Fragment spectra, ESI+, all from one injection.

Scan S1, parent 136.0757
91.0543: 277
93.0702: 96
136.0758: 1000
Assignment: Composition C8H10NO+; not identified further. A better scan would help confirm this. Estimated probability 0.98. Elutes at 2.8 min.
Annotated peaks: 136.0758 C8H10NO+ (precursor) | 93.0702 C7H9+ loss of HNCO | 91.0543 C7H7+ loss of CH3NO

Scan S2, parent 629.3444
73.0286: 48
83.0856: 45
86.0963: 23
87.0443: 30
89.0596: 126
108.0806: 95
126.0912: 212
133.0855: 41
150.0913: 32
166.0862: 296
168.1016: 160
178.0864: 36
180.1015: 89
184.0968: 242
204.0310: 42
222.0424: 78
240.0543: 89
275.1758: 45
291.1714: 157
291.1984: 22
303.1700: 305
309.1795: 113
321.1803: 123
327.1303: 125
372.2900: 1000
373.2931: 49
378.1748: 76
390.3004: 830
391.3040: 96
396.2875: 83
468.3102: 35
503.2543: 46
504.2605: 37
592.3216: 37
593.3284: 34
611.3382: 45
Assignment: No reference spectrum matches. Formula: undetermined. Low-mass fragments fit 108.0806 C7H10N+, 89.0596 C4H9O2+. Elutes at 4.2 min.

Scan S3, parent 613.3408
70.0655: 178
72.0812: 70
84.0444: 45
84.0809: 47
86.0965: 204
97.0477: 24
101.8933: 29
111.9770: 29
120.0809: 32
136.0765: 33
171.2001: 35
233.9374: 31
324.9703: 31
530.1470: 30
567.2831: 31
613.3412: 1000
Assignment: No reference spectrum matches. Formula: undetermined. Low-mass fragments fit 136.0765 C8H10NO+, 120.0809 C8H10N+, 86.0965 C5H12N+, 84.0809 C5H10N+, 84.0444 C4H6NO+, 72.0812 C4H10N+, 70.0655 C4H8N+. Commonly read as 136.0765 (tyrosine immonium), 120.0809 (phenylalanine immonium), 86.0965 (leucine or isoleucine immonium), though other structures fit. Elutes at 3.1 min.

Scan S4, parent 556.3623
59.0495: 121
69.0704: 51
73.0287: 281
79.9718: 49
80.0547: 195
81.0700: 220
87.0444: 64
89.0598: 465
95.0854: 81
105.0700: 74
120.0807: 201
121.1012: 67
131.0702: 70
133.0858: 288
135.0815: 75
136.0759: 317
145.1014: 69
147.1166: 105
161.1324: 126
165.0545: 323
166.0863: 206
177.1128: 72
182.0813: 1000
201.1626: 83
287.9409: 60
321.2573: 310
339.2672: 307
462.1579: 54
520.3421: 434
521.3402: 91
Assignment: Likely formula C33H49NO6 ([M+H]+, ion C33H50NO6+). Likely class: Steroids and steroid derivatives. Estimated probability 0.88. Elutes at 4.9 min.
Ranked candidates for C33H49NO6 [M+H]+: Tyr-CDCA, CC(CCC(=O)NC(Cc1ccc(O)cc1)C(=O)O)C1CCC2C3C(O)CC4CC(O)CCC4(C)C3CCC12C 5% | Tyr-DCA, CC(CCC(=O)NC(Cc1ccc(O)cc1)C(=O)O)C1CCC2C3CCC4CC(O)CCC4(C)C3CC(O)C12C 5% | other 90%
Annotated peaks: 520.3421 C33H46NO4+ loss of 2 H2O | 339.2672 C24H35O+ | 321.2573 C24H33+ | 182.0813 C9H12NO3+ | 166.0863 C9H12NO2+ | 165.0545 C9H9O3+ | 161.1324 C12H17+ | 147.1166 C11H15+ | 145.1014 C11H13+ | 136.0759 C8H10NO+ | 131.0702 C6H11O3+ | 121.1012 C9H13+ | 120.0807 C8H10N+ | 105.0700 C8H9+ | 95.0854 C7H11+ | 87.0444 C4H7O2+ | 81.0700 C6H9+ | 73.0287 C3H5O2+ | 69.0704 C5H9+ | 59.0495 C3H7O+

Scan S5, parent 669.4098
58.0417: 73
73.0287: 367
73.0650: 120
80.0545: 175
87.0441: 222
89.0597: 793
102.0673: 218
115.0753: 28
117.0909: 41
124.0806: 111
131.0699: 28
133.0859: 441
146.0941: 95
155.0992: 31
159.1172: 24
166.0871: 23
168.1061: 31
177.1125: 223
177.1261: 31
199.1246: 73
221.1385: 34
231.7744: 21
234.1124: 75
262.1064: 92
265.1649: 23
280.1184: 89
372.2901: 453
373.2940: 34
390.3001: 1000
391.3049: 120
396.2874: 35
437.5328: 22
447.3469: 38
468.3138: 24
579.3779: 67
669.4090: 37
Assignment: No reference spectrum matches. Formula candidates: C38H57N2O8+, score 0.08. Low-mass fragments fit 133.0859 C6H13O3+, 89.0597 C4H9O2+, 87.0441 C4H7O2+, 73.0650 C4H9O+, 73.0287 C3H5O2+. Commonly read as 133.0859 (polyethylene glycol unit), 89.0597 (polyethylene glycol unit), though other structures fit. Elutes at 4.8 min.

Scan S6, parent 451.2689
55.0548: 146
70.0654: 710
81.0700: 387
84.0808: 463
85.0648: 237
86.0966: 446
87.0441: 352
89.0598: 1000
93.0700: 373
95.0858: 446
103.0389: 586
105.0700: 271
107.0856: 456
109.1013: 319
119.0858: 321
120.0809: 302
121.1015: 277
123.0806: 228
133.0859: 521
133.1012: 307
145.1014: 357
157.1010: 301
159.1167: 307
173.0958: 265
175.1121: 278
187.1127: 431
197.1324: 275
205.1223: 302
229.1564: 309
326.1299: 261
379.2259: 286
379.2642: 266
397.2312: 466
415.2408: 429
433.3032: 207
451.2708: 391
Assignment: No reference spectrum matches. Formula: undetermined. Low-mass fragments fit 159.1167 C12H15+, 157.1010 C12H13+, 145.1014 C11H13+, 133.1012 C10H13+, 133.0859 C6H13O3+, 123.0806 C8H11O+, 121.1015 C9H13+, 120.0809 C8H10N+, 119.0858 C9H11+, 109.1013 C8H13+, 107.0856 C8H11+, 105.0700 C8H9+, 103.0389 C4H7O3+, 95.0858 C7H11+, 93.0700 C7H9+, 89.0598 C4H9O2+, 87.0441 C4H7O2+, 86.0966 C5H12N+, 85.0648 C5H9O+, 84.0808 C5H10N+, 81.0700 C6H9+, 70.0654 C4H8N+, 55.0548 C4H7+. Commonly read as 133.0859 (polyethylene glycol unit), 120.0809 (phenylalanine immonium), 89.0598 (polyethylene glycol unit), though other structures fit. Elutes at 3.4 min.

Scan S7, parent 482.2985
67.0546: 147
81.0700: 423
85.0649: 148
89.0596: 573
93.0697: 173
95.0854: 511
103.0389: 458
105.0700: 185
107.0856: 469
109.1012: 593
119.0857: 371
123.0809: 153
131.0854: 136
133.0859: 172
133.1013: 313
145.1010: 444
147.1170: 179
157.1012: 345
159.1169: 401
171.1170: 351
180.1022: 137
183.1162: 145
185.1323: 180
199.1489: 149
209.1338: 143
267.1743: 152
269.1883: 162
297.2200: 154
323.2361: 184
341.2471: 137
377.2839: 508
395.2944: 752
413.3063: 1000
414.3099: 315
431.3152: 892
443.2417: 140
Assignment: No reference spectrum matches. Formula: undetermined. Low-mass fragments fit 171.1170 C13H15+, 159.1169 C12H15+, 157.1012 C12H13+, 147.1170 C11H15+, 145.1010 C11H13+, 133.1013 C10H13+, 133.0859 C6H13O3+, 131.0854 C10H11+, 123.0809 C8H11O+, 119.0857 C9H11+, 109.1012 C8H13+, 107.0856 C8H11+, 105.0700 C8H9+, 103.0389 C4H7O3+, 95.0854 C7H11+, 93.0697 C7H9+, 89.0596 C4H9O2+, 85.0649 C5H9O+, 81.0700 C6H9+, 67.0546 C5H7+. Commonly read as 133.0859 (polyethylene glycol unit), 89.0596 (polyethylene glycol unit), though other structures fit. Elutes at 3.9 min.

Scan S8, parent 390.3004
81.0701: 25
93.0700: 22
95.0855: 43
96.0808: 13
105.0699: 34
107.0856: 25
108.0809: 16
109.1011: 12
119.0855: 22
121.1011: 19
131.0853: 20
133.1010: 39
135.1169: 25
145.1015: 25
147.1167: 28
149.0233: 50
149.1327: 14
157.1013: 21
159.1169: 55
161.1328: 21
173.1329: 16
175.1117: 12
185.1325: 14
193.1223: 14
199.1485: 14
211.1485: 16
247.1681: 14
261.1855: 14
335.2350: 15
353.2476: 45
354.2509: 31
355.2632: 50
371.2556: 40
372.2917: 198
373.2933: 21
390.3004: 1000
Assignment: Composition C24H40NO3+; not identified further. Likely class: Steroids and steroid derivatives. Estimated probability 0.99. Elutes at 4.0 min.
Annotated peaks: 390.3004 C24H40NO3+ (precursor) | 355.2632 C24H35O2+ loss of H2O + NH3 | 261.1855 C17H25O2+ loss of C7H15NO | 247.1681 C16H23O2+ loss of C8H17NO | 211.1485 C16H19+ loss of C8H21NO3 | 199.1485 C15H19+ loss of C9H21NO3 | 193.1223 C12H17O2+ loss of C12H23NO | 185.1325 C14H17+ | 175.1117 C12H15O+ | 173.1329 C13H17+ | 161.1328 C12H17+ | 159.1169 C12H15+ | 157.1013 C12H13+ | 149.1327 C11H17+ | 149.0233 C8H5O3+ | 147.1167 C11H15+ | 145.1015 C11H13+ | 135.1169 C10H15+ | 133.1010 C10H13+ | 131.0853 C10H11+ | 121.1011 C9H13+ | 119.0855 C9H11+ | 109.1011 C8H13+ | 108.0809 C7H10N+ | 107.0856 C8H11+ | 105.0699 C8H9+ | 96.0808 C6H10N+ | 95.0855 C7H11+ | 93.0700 C7H9+ | 81.0701 C6H9+

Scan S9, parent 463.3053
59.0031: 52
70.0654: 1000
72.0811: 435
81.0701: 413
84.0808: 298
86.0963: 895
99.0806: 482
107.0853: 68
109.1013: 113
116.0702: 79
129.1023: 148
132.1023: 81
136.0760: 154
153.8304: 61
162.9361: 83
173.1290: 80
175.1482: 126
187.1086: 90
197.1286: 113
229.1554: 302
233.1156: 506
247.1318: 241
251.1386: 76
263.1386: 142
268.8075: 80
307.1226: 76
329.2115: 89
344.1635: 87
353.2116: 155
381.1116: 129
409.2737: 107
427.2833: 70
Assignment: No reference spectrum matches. Formula: undetermined. Mass differences fit 3 H2O to 409.2737. Low-mass fragments fit 136.0760 C8H10NO+, 132.1023 C6H14NO2+, 129.1023 C6H13N2O+, 116.0702 C5H10NO2+, 109.1013 C8H13+, 107.0853 C8H11+, 99.0806 C6H11O+, 86.0963 C5H12N+, 84.0808 C5H10N+, 81.0701 C6H9+, 72.0811 C4H10N+, 70.0654 C4H8N+. Commonly read as 136.0760 (tyrosine immonium), 86.0963 (leucine or isoleucine immonium), 84.0808 (lysine or pipecolate immonium), though other structures fit. Elutes at 2.7 min.

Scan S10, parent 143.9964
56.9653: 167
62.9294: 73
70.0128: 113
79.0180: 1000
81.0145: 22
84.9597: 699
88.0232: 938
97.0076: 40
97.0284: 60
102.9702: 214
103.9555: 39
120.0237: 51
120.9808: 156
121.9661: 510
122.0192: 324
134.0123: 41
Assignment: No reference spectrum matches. Formula: undetermined. Low-mass fragments fit 97.0284 C5H5O2+, 79.0180 C5H3O+. Elutes at 4.7 min.

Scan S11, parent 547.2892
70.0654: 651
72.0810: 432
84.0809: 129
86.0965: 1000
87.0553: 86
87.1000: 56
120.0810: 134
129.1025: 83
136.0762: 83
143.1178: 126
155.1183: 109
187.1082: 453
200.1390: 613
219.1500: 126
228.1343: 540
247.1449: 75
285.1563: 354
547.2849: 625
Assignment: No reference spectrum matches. Formula: undetermined. Low-mass fragments fit 155.1183 C8H15N2O+, 143.1178 C7H15N2O+, 136.0762 C8H10NO+, 129.1025 C6H13N2O+, 120.0810 C8H10N+, 87.0553 C3H7N2O+, 86.0965 C5H12N+, 84.0809 C5H10N+, 72.0810 C4H10N+, 70.0654 C4H8N+. Commonly read as 86.0965 (leucine or isoleucine immonium), 70.0654 (proline immonium), though other structures fit. Elutes at 3.0 min.

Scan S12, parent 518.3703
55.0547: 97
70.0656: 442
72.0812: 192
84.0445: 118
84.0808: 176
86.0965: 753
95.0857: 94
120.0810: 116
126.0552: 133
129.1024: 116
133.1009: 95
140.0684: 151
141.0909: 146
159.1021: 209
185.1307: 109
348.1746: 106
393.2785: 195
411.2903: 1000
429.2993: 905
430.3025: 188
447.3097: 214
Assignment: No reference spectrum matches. Formula: undetermined. Low-mass fragments fit 159.1021 C8H15O3+, 141.0909 C8H13O2+, 133.1009 C10H13+, 129.1024 C6H13N2O+, 126.0552 C6H8NO2+, 120.0810 C8H10N+, 95.0857 C7H11+, 86.0965 C5H12N+, 84.0808 C5H10N+, 84.0445 C4H6NO+, 72.0812 C4H10N+, 70.0656 C4H8N+, 55.0547 C4H7+. Commonly read as 86.0965 (leucine or isoleucine immonium), 84.0808 (lysine or pipecolate immonium), 70.0656 (proline immonium), though other structures fit. Elutes at 3.1 min.

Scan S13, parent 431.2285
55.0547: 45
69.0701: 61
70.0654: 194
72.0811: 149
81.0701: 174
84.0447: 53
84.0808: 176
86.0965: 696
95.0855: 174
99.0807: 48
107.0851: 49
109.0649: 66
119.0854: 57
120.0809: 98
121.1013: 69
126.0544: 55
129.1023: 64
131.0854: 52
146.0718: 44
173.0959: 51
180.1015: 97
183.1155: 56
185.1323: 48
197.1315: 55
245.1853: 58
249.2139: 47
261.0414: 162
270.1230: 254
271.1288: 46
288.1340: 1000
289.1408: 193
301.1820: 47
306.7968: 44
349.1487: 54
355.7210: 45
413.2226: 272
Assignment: Tentative composition C22H31N4O5+. Estimated probability 0.58. Elutes at 3.2 min.
Annotated peaks: 289.1408 C15H19N3O3+• | 288.1340 C15H18N3O3+ loss of C7H13NO2 | 270.1230 C15H16N3O2+ loss of C7H15NO3 | 245.1853 C12H25N2O3+ loss of C10H6N2O2 | 197.1315 C15H17+ | 185.1323 C14H17+ | 180.1015 C10H14NO2+ | 173.0959 C12H13O+ | 146.0718 C8H8N3+ | 131.0854 C10H11+ | 129.1023 C6H13N2O+ | 126.0544 C6H8NO2+ | 121.1013 C9H13+ | 120.0809 C8H10N+ | 119.0854 C9H11+ | 109.0649 C7H9O+ | 107.0851 C8H11+ | 99.0807 C6H11O+ | 95.0855 C7H11+ | 86.0965 C5H12N+ | 84.0808 C5H10N+ | 84.0447 C4H6NO+ | 81.0701 C6H9+ | 72.0811 C4H10N+ | 70.0654 C4H8N+ | 69.0701 C5H9+ | 55.0547 C4H7+

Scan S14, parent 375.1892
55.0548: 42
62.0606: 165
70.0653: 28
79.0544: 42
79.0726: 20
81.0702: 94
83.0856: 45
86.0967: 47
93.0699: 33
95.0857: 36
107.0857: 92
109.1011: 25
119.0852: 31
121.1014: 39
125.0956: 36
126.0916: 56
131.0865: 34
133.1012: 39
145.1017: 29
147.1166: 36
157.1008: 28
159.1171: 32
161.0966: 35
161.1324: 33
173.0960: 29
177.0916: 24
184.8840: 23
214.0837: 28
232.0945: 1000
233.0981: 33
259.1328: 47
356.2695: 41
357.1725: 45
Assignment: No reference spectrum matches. Formula: undetermined. Low-mass fragments fit 126.0916 C7H12NO+, 107.0857 C8H11+, 81.0702 C6H9+, 62.0606 C2H8NO+. Elutes at 3.8 min.

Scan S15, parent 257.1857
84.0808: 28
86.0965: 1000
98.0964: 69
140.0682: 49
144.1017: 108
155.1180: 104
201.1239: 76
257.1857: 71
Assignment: Likely formula C13H24N2O3 ([M+H]+, ion C13H25N2O3+). Likely class: Carboxylic acids and derivatives. Estimated probability 0.87. Elutes at 2.8 min.
Annotated peaks: 257.1857 C13H25N2O3+ (precursor) | 201.1239 C9H17N2O3+ loss of C4H8 | 155.1180 C8H15N2O+ loss of C5H10O2 | 144.1017 C7H14NO2+ loss of C6H11NO | 98.0964 C6H12N+ loss of C7H13NO3 | 86.0965 C5H12N+ loss of C8H13NO3

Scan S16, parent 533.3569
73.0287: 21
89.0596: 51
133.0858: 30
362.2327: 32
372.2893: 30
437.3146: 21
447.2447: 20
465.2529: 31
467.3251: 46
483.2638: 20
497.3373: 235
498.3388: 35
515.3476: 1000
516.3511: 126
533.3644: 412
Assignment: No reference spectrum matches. Formula candidates: C30H49N2O6+, score 0.84. Top candidate: [M+H]+ of C30H48N2O6. If C30H49N2O6+: assigned ions: 515.3476 C30H47N2O5+, 497.3373 C30H45N2O4+, 467.3251 C29H43N2O3+. Mass differences fit H2O to 515.3476, 2 H2O to 497.3373. Elutes at 4.5 min.

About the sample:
Source: Rattus norvegicus
Instrument: maXis
Study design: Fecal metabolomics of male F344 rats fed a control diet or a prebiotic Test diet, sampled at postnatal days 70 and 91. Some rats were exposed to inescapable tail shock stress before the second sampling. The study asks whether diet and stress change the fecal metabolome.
Material: feces
Method: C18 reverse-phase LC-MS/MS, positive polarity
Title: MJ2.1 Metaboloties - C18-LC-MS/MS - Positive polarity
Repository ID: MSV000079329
